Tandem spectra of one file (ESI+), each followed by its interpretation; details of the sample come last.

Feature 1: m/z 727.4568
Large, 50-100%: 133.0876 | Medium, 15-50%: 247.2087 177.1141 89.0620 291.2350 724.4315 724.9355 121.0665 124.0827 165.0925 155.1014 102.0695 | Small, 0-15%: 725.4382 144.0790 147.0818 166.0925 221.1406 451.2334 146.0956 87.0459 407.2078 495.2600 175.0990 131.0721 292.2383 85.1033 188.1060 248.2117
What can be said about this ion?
By mass alone: 87.0459 C4H7O2+, 85.1033 C6H13+. RT = 416 s

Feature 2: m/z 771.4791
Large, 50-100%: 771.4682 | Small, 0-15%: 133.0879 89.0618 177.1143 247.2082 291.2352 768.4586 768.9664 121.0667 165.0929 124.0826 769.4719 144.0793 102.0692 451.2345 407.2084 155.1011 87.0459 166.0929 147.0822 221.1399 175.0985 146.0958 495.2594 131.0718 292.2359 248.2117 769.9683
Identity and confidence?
By mass alone: 89.0618 C4H9O2+, 87.0459 C4H7O2+. Often a marker: 89.0618 (polyethylene glycol unit); isomers are possible. RT = 415 s

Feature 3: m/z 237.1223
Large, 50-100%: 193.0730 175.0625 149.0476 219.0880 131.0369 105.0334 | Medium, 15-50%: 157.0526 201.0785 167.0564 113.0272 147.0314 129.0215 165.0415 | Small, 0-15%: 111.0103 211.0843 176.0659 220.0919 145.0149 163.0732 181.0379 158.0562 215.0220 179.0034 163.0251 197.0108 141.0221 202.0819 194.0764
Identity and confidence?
Formula candidates: C12H17N2O3+ (score 0.76, explains 81%). The first would be C12H16N2O3 as [M+H]+. RT = 400 s

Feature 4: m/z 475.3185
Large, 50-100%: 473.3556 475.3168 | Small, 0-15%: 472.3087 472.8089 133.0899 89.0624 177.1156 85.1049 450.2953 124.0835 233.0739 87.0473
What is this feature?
Ion formula probably C27H43N2O5+. This spectrum alone may not be enough to confirm it. Much of the strong signal is not assigned to this ion. RT = 431 s

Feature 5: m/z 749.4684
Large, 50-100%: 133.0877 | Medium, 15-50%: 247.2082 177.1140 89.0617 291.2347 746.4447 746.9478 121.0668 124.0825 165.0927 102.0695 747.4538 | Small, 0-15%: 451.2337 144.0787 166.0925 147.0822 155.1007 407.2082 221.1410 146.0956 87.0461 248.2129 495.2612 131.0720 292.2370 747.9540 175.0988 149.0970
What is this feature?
By mass alone: 89.0617 C4H9O2+, 87.0461 C4H7O2+. Often a marker: 89.0617 (polyethylene glycol unit); isomers are possible. RT = 415 s

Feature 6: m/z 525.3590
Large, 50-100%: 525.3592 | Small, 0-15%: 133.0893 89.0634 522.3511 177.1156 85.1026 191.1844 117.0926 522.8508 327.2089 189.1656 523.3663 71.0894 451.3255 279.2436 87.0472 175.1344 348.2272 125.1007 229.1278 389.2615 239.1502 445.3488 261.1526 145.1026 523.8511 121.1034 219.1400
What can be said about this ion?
By mass alone: 121.1034 C9H13+, 85.1026 C6H13+. RT = 457 s

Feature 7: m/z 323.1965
Large, 50-100%: 136.9995 [C3H6O4P+] | Small, 0-15%: 109.0053 [C2H6O3P+] 155.0097 [C3H8O5P+] 138.0031 211.0717
Identity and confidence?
[M+H]+ of C15H31O5P, probably butyl 3-dibutoxyphosphorylpropanoate, CCCCOC(=O)CCP(=O)(OCCCC)OCCCC. Likely class: Organic phosphonic acids and derivatives. Confidence 0.72. RT = 389 s.
Candidates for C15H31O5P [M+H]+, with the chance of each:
- butyl 3-dibutoxyphosphorylpropanoate, CCCCOC(=O)CCP(=O)(OCCCC)OCCCC 0.72
- other 0.28

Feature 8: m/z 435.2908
Large, 50-100%: 155.0691 [C8H11O3+] | Medium, 15-50%: 89.0599 [C4H9O2+] 163.1315 [C8H19O3+ from *OCCOCCOCCCC] 157.0842 111.0436 [C6H7O2+] | Small, 0-15%: 173.0792 145.1212 [C8H17O2+ from *CCOCCOCCCC] 156.0724 217.1048 101.0960 [C6H13O+ from *CCOCCCC] 107.0699 [C4H11O3+] 317.1927 127.0746 [C7H11O2+] 261.1303 113.0588 83.0493 139.0743 164.1349 255.1566 137.0583 90.0635 199.0940 129.0542 158.0879 174.0832 318.1940 83.0857 218.1087
Annotation?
[M+H]+ of C22H42O8, probably Bis[2-(2-butoxyethoxy)ethyl] hexandioate, CCCCOCCOCCOC(=O)CCCCC(=O)OCCOCCOCCCC. Confidence 0.74. RT = 400 s.
Candidates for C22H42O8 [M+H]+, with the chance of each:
- Bis[2-(2-butoxyethoxy)ethyl] hexandioate, CCCCOCCOCCOC(=O)CCCCC(=O)OCCOCCOCCCC 0.74
- bis[2-[2-(2-methylpropoxy)ethoxy]ethyl] hexanedioate, CC(C)COCCOCCOC(=O)CCCCC(=O)OCCOCCOCC(C)C 0.05
- other 0.21

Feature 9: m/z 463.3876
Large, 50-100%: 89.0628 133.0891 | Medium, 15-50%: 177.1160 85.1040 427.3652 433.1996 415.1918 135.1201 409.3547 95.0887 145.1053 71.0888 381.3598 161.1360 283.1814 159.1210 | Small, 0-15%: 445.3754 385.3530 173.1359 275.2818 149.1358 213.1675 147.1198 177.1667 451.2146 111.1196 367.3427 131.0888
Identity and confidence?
Mass differences fit H2O to 445.3754, 2 H2O to 427.3652, 3 H2O to 409.3547. RT = 438 s

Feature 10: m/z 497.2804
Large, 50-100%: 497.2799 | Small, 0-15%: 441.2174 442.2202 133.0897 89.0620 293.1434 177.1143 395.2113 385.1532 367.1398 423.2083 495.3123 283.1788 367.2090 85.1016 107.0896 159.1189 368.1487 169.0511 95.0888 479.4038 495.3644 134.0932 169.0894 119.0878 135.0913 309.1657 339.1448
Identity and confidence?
Mass differences fit C4H8 to 441.2174. By mass alone: 85.1016 C6H13+. RT = 460 s

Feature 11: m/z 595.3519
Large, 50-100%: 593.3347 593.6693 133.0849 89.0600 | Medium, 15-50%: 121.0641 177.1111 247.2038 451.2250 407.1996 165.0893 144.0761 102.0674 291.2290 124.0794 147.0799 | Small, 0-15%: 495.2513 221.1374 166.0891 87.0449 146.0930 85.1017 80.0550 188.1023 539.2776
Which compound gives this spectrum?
By mass alone: 89.0600 C4H9O2+, 87.0449 C4H7O2+, 85.1017 C6H13+. Often a marker: 89.0600 (polyethylene glycol unit); isomers are possible. RT = 413 s

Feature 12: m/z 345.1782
Large, 50-100%: 345.1780 [C15H31NaO5P+ precursor] 289.1162 [C11H23NaO5P+ (loss of C4H8)] | Medium, 15-50%: 105.0333 233.0530 [C7H15NaO5P+] 163.0741 | Small, 0-15%: 215.0452 [C7H13NaO4P+] 119.0508 [C8H7O+] 290.1205 95.0866 [C7H11+] 159.1140 149.0592 234.0604 151.1095 [C8H16NaO+] 164.0796 291.1203 343.1659 91.0511 97.0665 [C6H9O+] 133.1016 [C10H13+] 107.0860
Identity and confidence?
Ion C15H31NaO5P+, likely [M+Na]+ of C15H31O5P; structure open. Likely class: Organic phosphonic acids and derivatives. Confidence 0.75. RT = 389 s.
Candidates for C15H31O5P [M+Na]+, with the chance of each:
- butyl 3-dibutoxyphosphorylpropanoate, CCCCOC(=O)CCP(=O)(OCCCC)OCCCC 0.46
- butyl 2-dibutoxyphosphorylpropanoate, CCCCOC(=O)C(C)P(=O)(OCCCC)OCCCC 0.07
- other 0.47

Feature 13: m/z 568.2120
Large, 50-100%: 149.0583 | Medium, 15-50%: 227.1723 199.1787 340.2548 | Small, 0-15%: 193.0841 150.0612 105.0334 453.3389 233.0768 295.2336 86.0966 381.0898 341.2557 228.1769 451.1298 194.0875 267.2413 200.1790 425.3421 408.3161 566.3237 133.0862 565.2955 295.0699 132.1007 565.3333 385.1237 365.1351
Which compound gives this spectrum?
Ion formula probably C30H34NO10+. A better scan would help confirm this. RT = 403 s

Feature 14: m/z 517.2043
Large, 50-100%: 149.0591 [C9H9O2+] | Small, 0-15%: 105.0334 [C7H5O+] 150.0624 193.0842 515.2935 233.0785 113.0607 95.0850 515.3499 261.1107 371.2422 106.0363 329.1934 351.1407 125.0954 387.1397 227.1262 201.1484
What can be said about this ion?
Ion formula probably C27H33O10+. Likely class: Benzene and substituted derivatives. Confidence 0.90. RT = 390 s.
Candidates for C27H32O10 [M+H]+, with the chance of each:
- O=C(CCCC(=O)OCCOCCOC(=O)c1ccccc1)OCCOCCOC(=O)c1ccccc1 (in silico) 0.15
- CC(C)(C(=O)OCCOCCOC(=O)c1ccccc1)C(=O)OCCOCCOC(=O)c1ccccc1 (in silico) 0.03
- other 0.82

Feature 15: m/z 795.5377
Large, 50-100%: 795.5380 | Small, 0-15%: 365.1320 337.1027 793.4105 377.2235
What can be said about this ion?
Ion formula probably C39H80NaO14+. This ion alone may not settle the call. RT = 394 s

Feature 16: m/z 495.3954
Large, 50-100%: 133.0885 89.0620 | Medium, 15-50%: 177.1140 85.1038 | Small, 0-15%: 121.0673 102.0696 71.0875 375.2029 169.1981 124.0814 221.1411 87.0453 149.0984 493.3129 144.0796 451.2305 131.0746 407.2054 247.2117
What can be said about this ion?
By mass alone: 87.0453 C4H7O2+, 71.0875 C5H11+. RT = 427 s

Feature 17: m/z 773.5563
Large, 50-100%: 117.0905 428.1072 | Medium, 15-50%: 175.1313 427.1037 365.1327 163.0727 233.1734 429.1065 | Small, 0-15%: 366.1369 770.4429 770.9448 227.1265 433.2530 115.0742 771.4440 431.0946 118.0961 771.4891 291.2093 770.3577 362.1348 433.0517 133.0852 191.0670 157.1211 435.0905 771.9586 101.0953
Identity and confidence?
Ion formula probably C39H81O14+. A better scan would help confirm this. RT = 395 s

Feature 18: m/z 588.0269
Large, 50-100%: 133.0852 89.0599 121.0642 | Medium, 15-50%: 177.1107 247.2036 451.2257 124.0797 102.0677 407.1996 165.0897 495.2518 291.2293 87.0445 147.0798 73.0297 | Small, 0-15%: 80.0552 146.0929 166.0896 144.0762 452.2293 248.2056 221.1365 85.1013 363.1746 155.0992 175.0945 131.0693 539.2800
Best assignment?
By mass alone: 89.0599 C4H9O2+, 87.0445 C4H7O2+, 85.1013 C6H13+, 73.0297 C3H5O2+. Often a marker: 89.0599 (polyethylene glycol unit); isomers are possible. RT = 413 s

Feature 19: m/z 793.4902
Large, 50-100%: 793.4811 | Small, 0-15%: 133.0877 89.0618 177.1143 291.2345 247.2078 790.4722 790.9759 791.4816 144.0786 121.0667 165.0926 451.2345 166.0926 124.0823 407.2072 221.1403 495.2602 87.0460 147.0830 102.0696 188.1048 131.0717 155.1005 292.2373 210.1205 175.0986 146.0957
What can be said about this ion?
By mass alone: 89.0618 C4H9O2+, 87.0460 C4H7O2+. Often a marker: 89.0618 (polyethylene glycol unit); isomers are possible. RT = 415 s

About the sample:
MS platform: maXis
Material: swab
Title: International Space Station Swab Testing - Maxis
Tags: International Space Station, ISS, Swabs, Test
Repository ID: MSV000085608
